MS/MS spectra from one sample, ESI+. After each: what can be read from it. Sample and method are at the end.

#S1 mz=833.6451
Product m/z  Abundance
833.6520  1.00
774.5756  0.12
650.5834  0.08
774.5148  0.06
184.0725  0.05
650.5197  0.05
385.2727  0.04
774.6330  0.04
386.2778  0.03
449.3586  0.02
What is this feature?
Probably SM 42:3;O2, C47H91N2O6P, as [M+Na]+. Estimated probability 0.87. RT = 8.2 min.
Peaks:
833.6520 C47H91N2NaO6P+ (precursor)
774.5756 C44H82NNaO6P+ (C3H9N lost)

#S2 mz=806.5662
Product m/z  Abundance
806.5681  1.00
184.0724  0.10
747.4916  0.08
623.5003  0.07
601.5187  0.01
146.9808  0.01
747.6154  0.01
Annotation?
Probably PC 38:6, C46H80NO8P, as [M+H]+. This scan alone may not settle the call. Estimated probability 0.73. RT = 8.3 min.
Peaks:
806.5681 C46H81NO8P+ (precursor)
747.4916 C43H72O8P+ (C3H9N lost)
601.5187 C39H69O4+
184.0724 C5H15NO4P+

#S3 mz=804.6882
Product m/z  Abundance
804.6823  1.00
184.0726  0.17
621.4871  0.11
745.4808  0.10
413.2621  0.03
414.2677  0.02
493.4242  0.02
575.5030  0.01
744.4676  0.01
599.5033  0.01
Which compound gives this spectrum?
Ion C46H95NO7P+, likely [M+H]+ of C46H94NO7P; structure open. Estimated probability 0.85. RT = 9.0 min.
Peaks:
804.6823 C46H95NO7P+ (precursor)
621.4871 C34H70O7P+ (C12H25N lost)
184.0726 C5H15NO4P+

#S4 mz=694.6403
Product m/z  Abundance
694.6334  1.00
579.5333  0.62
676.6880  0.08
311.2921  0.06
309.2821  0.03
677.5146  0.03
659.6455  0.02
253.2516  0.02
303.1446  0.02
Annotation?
Likely inorganic or metal-containing ion. Estimated probability 0.80. RT = 9.5 min

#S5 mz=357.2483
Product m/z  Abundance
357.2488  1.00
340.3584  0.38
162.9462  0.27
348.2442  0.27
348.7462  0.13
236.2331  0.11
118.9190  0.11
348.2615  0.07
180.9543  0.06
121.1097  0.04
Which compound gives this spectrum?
Unknown. RT = 5.2 min

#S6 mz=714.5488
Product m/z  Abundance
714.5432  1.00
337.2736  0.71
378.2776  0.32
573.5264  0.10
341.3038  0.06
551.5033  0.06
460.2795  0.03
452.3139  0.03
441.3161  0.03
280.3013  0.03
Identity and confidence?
Ion C40H77NO7P+, likely [M+H]+ of C40H76NO7P; structure open. This scan alone may not settle the call. Estimated probability 0.71. RT = 7.0 min.
Peaks:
714.5432 C40H77NO7P+ (precursor)
573.5264 C38H69O3+ (C2H8NO4P lost)
551.5033 C35H67O4+ (C5H10NO3P lost)
460.2795 C23H43NO6P+
452.3139 C22H47NO6P+
341.3038 C21H41O3+
337.2736 C21H37O3+

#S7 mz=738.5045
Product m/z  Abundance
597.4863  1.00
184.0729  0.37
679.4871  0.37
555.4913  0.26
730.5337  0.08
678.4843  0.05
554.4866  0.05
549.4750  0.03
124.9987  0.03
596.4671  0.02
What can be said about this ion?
Tentative composition C41H73NO8P+. Estimated probability 0.57. RT = 5.7 min.
Peaks:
678.4843 C39H69NO6P+ (C2H4O2 lost)
597.4863 C39H65O4+ (C2H8NO4P lost)
184.0729 C5H15NO4P+

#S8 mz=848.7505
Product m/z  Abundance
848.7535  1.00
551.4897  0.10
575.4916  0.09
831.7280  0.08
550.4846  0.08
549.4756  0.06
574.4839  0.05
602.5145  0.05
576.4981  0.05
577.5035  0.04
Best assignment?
No confident match or formula. RT = 10.0 min

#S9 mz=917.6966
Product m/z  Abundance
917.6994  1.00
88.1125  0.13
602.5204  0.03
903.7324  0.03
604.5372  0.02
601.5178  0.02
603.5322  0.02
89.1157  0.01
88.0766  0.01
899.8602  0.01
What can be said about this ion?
Ion formula C57H98KO6+; adduct and structure open. This ion alone may not settle the call. RT = 10.1 min

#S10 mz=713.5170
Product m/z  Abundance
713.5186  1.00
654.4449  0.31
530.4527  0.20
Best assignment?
A weak lead: SM 32:1;O3, C37H75N2O7P, [M+Na]+. This ion alone may not settle the call. Estimated probability 0.56. RT = 4.9 min.
Peaks:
713.5186 C37H75N2NaO7P+ (precursor)
654.4449 C34H66NNaO7P+ (C3H9N lost)

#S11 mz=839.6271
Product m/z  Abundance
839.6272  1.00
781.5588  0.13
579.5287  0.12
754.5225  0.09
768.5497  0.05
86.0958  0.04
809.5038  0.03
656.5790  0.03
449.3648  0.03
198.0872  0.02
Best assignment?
Tentative composition C47H88N2O8P+. RT = 5.7 min.
Peaks:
839.6272 C47H88N2O8P+ (precursor)
768.5497 C43H79NO8P+ (C4H9N lost)
198.0872 C6H17NO4P+
86.0958 C5H12N+

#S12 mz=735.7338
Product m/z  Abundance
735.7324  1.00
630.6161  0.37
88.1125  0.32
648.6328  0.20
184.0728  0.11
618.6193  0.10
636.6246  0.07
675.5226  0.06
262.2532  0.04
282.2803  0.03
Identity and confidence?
Low-mass fragments fit 88.1125 C5H14N+. Formula candidates: C47H95N2O3+, score 0.28. RT = 8.6 min

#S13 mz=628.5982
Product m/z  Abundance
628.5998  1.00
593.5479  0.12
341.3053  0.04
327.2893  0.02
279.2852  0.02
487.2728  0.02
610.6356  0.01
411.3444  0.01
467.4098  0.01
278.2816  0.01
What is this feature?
Ion formula C40H79NNaO2+; adduct and structure open. This ion alone may not settle the call. RT = 8.6 min

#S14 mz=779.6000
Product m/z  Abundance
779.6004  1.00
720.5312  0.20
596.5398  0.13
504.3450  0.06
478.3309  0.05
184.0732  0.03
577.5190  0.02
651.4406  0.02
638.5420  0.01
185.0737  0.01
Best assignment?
A weak lead: SM 38:2;O2, C43H85N2O6P, [M+Na]+. This ion alone may not settle the call. Estimated probability 0.70. RT = 6.7 min.
Peaks:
779.6004 C43H85N2NaO6P+ (precursor)
720.5312 C40H76NNaO6P+ (C3H9N lost)
651.4406 C34H65N2NaO6P+ (C9H20 lost)
478.3309 C24H49NO6P+

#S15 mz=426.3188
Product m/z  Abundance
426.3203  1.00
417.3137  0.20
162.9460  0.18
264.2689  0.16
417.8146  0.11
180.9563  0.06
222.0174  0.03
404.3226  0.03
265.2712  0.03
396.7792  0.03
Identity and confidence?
Not annotated. RT = 7.8 min

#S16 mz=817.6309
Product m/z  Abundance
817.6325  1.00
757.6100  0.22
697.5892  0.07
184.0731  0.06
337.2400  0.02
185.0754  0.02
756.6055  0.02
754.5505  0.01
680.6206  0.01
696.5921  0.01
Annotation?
Tentative composition C51H86NaO6+. RT = 9.3 min

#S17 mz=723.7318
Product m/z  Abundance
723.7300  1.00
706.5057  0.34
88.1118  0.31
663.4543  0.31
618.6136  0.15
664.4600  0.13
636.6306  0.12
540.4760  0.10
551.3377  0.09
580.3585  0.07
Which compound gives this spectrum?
Low-mass fragments fit 88.1118 C5H14N+. RT = 8.7 min

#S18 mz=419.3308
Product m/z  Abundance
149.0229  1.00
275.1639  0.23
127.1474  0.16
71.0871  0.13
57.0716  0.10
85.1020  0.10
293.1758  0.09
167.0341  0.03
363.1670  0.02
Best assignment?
Low-mass fragments fit 127.1474 C9H19+, 85.1020 C6H13+. Formula candidates: C23H48O4P+, score 0.18. RT = 5.0 min

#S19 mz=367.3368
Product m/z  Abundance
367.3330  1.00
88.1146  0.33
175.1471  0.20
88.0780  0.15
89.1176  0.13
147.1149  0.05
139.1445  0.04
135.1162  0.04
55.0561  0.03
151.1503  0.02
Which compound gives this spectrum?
Low-mass fragments fit 135.1162 C10H15+. RT = 5.4 min

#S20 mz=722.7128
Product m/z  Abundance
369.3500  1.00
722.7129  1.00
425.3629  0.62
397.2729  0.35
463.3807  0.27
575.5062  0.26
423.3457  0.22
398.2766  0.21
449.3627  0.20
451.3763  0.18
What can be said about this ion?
Formula candidates: C50H92NO+, score 0.14. RT = 9.1 min

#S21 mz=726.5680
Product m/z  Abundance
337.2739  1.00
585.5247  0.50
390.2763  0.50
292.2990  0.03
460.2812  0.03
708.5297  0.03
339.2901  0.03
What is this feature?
Formula candidates: C45H76NO6+, score 0.28. RT = 6.8 min

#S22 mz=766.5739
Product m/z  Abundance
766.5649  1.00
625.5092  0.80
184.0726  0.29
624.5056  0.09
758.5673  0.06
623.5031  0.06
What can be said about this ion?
Tentative composition C44H81NO7P+. Likely class: Glycerophospholipids. Estimated probability 0.82. RT = 6.3 min.
Peaks:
766.5649 C44H81NO7P+ (precursor)
624.5056 C37H71NO4P+ (C7H10O3 lost)
184.0726 C5H15NO4P+

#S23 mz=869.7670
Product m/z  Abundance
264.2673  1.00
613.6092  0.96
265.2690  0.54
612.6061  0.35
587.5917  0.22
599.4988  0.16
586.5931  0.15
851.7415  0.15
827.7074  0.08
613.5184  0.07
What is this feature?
Tentative composition C56H101O6+. This scan alone may not settle the call. RT = 10.4 min

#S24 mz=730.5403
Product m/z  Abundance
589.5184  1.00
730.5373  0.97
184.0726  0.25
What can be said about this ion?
Tentative composition C40H77NO8P+. Likely class: Glycerophospholipids. Estimated probability 0.87. RT = 6.7 min.
Peaks:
730.5373 C40H77NO8P+ (precursor)
589.5184 C38H69O4+ (C2H8NO4P lost)
184.0726 C5H15NO4P+

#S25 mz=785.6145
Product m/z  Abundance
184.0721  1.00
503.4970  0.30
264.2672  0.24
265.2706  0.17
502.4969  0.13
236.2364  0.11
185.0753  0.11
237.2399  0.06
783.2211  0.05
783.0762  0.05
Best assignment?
Probably PC O-36:4, C44H82NO7P, as [M+NH4]+. Estimated probability 0.73. RT = 9.6 min.
Peaks:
502.4969 C34H64NO+
264.2672 C18H34N+
236.2364 C16H30N+
184.0721 C5H15NO4P+

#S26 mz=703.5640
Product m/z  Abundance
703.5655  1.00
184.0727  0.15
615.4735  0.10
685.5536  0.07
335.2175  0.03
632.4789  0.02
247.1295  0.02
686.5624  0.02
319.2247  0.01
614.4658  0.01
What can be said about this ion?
Precursor loses H2O to 685.5536. Formula candidates: C45H76NaO4+, score 0.27. RT = 9.2 min

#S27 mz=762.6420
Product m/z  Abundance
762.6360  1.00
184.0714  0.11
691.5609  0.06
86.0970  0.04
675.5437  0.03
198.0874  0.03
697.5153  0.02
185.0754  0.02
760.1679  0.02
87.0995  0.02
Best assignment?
Tentative composition C42H87N3O6P+. The selected precursor is its M+2 isotope peak. Estimated probability 0.69. RT = 5.2 min

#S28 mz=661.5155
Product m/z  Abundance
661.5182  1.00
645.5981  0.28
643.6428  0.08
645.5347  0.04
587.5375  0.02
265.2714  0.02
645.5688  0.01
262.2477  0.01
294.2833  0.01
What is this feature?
Ion formula C39H74KO5+; adduct and structure open. This ion alone may not settle the call. RT = 8.5 min

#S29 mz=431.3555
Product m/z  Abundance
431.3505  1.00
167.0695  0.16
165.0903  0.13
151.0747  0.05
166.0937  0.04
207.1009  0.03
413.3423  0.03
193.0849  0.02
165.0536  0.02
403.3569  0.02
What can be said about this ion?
Precursor loses H2O to 413.3423, CO to 403.3569. Formula candidates: C28H47O3+, score 0.63; C25H51O3S+, score 0.37. Under C28H47O3+: main product ions: 413.3423 C28H45O2+, 403.3569 C27H47O2+, 207.1009 C12H15O3+, 193.0849 C11H13O3+, 167.0695 C9H11O3+, 165.0903 C10H13O2+, 165.0536 C9H9O3+, 151.0747 C9H11O2+. RT = 5.5 min

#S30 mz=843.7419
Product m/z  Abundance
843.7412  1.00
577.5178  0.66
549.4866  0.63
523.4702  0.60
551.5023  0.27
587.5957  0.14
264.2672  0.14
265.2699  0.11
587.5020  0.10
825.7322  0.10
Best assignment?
Tentative composition C54H99O6+. RT = 10.3 min.
Peaks:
843.7412 C54H99O6+ (precursor)
825.7322 C54H97O5+ (H2O lost)
587.5020 C38H67O4+
577.5178 C37H69O4+
551.5023 C35H67O4+
549.4866 C35H65O4+
523.4702 C33H63O4+

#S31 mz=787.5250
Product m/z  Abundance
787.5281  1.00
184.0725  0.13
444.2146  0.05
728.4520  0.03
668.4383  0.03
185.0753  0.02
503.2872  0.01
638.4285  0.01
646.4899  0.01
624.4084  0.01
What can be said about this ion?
Precursor loses C3H9N to 728.4520. RT = 5.6 min

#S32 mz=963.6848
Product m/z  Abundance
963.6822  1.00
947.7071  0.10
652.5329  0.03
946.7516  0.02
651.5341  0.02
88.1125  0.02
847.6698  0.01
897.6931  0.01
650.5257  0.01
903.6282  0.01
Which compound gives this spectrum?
Ion formula C61H96KO6+; adduct and structure open. This ion alone may not settle the call. RT = 9.8 min

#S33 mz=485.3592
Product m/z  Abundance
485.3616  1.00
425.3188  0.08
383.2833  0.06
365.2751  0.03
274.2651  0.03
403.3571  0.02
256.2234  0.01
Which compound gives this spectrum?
Tentative composition C29H50NaO4+. This ion alone may not settle the call. RT = 5.1 min

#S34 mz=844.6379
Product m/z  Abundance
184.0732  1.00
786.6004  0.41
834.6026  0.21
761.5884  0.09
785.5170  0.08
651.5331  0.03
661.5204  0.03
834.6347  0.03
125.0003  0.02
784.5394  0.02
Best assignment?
Tentative composition C47H91NO9P+. Likely class: Glycerophospholipids. Estimated probability 0.65. RT = 6.9 min.
Peaks:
786.6004 C44H85NO8P+ (C3H6O lost)
184.0732 C5H15NO4P+

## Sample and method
Organism or sample type: Homo sapiens
Preparation in this study: Serum lipid extraction.
Sample: material: serum; method: LC-QTOF positive mode; clinical group: benign multiple sclerosis
Data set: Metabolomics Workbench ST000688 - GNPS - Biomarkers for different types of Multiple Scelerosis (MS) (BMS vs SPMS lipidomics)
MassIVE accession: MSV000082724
